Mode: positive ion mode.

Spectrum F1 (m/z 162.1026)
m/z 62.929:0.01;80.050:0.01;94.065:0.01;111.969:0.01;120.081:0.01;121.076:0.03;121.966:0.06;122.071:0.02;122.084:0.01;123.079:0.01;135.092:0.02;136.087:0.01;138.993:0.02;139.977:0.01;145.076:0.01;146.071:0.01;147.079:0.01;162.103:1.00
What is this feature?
Ion formula C9H12N3+; adduct and structure open. A better scan would help confirm this. RT 11.8 min.
Annotated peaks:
162.103 = C9H12N3+ precursor
147.079 = C8H9N3+•
146.071 = C8H8N3+ (CH4 lost)
145.076 = C9H9N2+ (NH3 lost)
136.087 = C7H10N3+ (C2H2 lost)
135.092 = C8H11N2+ (HCN lost)
123.079 = C6H9N3+•
122.084 = C7H10N2+•
122.071 = C6H8N3+ (C3H4 lost)
121.076 = C7H9N2+ (C2H3N lost)
120.081 = C8H10N+ (CH2N2 lost)
94.065 = C6H8N+ (C3H4N2 lost)
80.050 = C5H6N+ (C4H6N2 lost)

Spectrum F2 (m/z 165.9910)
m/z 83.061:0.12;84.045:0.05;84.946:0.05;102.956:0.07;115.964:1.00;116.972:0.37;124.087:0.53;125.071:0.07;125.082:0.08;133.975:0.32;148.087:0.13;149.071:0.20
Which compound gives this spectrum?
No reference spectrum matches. No formula scored well. RT 11.7 min.

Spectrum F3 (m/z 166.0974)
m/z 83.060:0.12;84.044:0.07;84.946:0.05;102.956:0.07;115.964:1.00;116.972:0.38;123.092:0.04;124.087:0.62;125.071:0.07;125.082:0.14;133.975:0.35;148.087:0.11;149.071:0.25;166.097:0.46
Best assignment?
Ion formula C8H12N3O+; adduct and structure open. A better scan would help confirm this. RT 11.7 min.

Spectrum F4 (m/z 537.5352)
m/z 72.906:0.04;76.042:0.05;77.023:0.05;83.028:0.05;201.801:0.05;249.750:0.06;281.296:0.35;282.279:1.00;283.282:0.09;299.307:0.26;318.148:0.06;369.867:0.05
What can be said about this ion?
Tentatively N-[2-(hexadecanoylamino)ethyl]hexadecanamide, CCCCCCCCCCCCCCCC(=O)NCCNC(=O)CCCCCCCCCCCCCCC or a related isomer (C34H68N2O2, [M+H]+). A better scan would help confirm this. RT 11.2 min.
Annotated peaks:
299.307 = C18H39N2O+
282.279 = C18H36NO+
281.296 = C18H37N2+
Chance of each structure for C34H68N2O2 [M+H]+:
N-[2-(hexadecanoylamino)ethyl]hexadecanamide, CCCCCCCCCCCCCCCC(=O)NCCNC(=O)CCCCCCCCCCCCCCC (53%)
something else (47%)

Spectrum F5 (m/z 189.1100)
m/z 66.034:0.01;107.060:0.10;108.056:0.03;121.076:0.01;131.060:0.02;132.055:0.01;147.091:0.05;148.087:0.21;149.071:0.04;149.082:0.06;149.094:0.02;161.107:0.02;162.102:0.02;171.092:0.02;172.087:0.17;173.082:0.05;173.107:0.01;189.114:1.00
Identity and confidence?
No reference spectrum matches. No formula scored well. Fragments with one fitting formula: 108.056 C5H6N3+, 107.060 C6H7N2+. RT 11.8 min.

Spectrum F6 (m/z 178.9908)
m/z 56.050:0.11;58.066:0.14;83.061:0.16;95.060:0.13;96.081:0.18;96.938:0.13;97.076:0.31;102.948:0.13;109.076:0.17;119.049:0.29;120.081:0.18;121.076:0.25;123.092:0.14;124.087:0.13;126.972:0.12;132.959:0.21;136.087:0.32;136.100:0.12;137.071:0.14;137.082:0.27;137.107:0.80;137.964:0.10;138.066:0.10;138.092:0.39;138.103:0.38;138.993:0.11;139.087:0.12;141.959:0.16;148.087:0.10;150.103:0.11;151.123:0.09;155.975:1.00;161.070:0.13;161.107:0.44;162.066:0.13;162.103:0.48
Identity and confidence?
Likely inorganic or metal-containing ion. A better scan would help confirm this. RT 11.8 min.

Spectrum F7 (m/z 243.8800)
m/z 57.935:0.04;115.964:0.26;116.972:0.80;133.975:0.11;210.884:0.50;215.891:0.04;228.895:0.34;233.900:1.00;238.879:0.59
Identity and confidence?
Likely inorganic or metal-containing ion. RT 10.4 min.

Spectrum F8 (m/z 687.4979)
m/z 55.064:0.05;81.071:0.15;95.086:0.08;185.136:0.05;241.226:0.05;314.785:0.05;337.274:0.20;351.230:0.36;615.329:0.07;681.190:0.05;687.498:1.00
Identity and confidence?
Best ion formula, uncertain: C43H68NaO5+. RT 10.1 min.
Annotated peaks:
687.498 = C43H68NaO5+ precursor
351.230 = C22H32NaO2+
337.274 = C21H37O3+
95.086 = C7H11+
81.071 = C6H9+

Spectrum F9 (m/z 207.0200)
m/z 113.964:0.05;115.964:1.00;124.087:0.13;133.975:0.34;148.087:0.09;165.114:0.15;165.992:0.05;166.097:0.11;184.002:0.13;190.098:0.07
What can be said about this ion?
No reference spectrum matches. No formula scored well. RT 11.7 min.

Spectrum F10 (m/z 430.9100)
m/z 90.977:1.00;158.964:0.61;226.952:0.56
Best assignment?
Likely inorganic or metal-containing ion. RT 11.8 min.

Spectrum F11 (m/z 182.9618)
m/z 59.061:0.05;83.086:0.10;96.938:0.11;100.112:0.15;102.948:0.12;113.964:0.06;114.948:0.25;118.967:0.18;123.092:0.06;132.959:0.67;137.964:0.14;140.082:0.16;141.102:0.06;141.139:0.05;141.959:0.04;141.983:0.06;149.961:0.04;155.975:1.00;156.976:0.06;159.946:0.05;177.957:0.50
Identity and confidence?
Likely inorganic or metal-containing ion. RT 11.7 min.

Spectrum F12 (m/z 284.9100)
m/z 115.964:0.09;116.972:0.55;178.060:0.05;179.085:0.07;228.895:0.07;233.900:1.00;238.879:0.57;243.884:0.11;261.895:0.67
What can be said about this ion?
Likely inorganic or metal-containing ion. RT 10.5 min.

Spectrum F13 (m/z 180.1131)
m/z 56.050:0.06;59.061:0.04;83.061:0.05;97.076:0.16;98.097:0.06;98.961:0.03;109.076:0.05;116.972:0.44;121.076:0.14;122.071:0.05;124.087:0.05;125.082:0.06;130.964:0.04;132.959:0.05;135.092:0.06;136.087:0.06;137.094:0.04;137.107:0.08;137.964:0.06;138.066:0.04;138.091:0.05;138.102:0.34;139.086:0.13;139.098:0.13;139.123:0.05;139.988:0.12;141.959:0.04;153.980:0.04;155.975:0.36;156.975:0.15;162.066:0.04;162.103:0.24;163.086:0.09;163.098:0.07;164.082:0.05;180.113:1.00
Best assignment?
Best ion formula, uncertain: C9H14N3O+. RT 11.8 min.
Annotated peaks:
180.113 = C9H14N3O+ precursor
164.082 = C8H10N3O+ (CH4 lost)
163.086 = C9H11N2O+ (NH3 lost)
162.103 = C9H12N3+ (H2O lost)
139.086 = C7H11N2O+ (C2H3N lost)
138.102 = C7H12N3+ (C2H2O lost)
138.091 = C8H12NO+ (CH2N2 lost)
138.066 = C6H8N3O+ (C3H6 lost)
137.107 = C8H13N2+ (HNCO lost)
136.087 = C7H10N3+ (C2H4O lost)
135.092 = C8H11N2+ (CH3NO lost)
124.087 = C6H10N3+ (C3H4O lost)
122.071 = C6H8N3+ (C3H6O lost)
121.076 = C7H9N2+ (C2H5NO lost)
109.076 = C6H9N2+ (C3H5NO lost)
98.097 = C6H12N+ (C3H2N2O lost)
97.076 = C5H9N2+ (C4H5NO lost)
83.061 = C4H7N2+ (C5H7NO lost)
59.061 = C2H7N2+
56.050 = C3H6N+

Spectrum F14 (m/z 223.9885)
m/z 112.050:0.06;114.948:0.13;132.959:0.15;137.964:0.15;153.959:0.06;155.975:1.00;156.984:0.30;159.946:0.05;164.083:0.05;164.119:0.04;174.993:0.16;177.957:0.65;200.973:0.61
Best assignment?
Likely inorganic or metal-containing ion. RT 11.7 min.

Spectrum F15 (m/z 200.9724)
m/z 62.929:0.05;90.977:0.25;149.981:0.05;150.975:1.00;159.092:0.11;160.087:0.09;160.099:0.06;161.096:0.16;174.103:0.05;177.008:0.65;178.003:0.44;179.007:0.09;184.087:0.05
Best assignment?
Likely inorganic or metal-containing ion. A better scan would help confirm this. RT 11.8 min.

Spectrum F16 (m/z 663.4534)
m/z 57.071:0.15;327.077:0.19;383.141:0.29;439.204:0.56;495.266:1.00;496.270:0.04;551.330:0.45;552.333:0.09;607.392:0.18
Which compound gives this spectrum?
[M+H]+ of C42H63O4P, probably Tris(2,4-di-tert-butylphenyl)phosphate, CC(C)(C)c1ccc(OP(=O)(Oc2ccc(C(C)(C)C)cc2C(C)(C)C)Oc2ccc(C(C)(C)C)cc2C(C)(C)C)c(C(C)(C)C)c1. RT 10.5 min.
Annotated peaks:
607.392 = C38H56O4P+ (C4H8 lost)
551.330 = C34H48O4P+
495.266 = C30H40O4P+
439.204 = C26H32O4P+
383.141 = C22H24O4P+
57.071 = C4H9+ from *C(C)(C)C
Chance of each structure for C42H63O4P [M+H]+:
Tris(2,4-di-tert-butylphenyl)phosphate, CC(C)(C)c1ccc(OP(=O)(Oc2ccc(C(C)(C)C)cc2C(C)(C)C)Oc2ccc(C(C)(C)C)cc2C(C)(C)C)c(C(C)(C)C)c1 (81%)
something else (19%)

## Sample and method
Source: Mus musculus
MS platform: Q Exactive
Study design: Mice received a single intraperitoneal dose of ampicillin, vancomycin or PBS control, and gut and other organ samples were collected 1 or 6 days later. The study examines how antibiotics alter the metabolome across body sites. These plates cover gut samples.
Extract: methanol-water (1:1)
Method: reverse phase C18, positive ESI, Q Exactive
Study: ABX 3D Mouse Plates 1-16
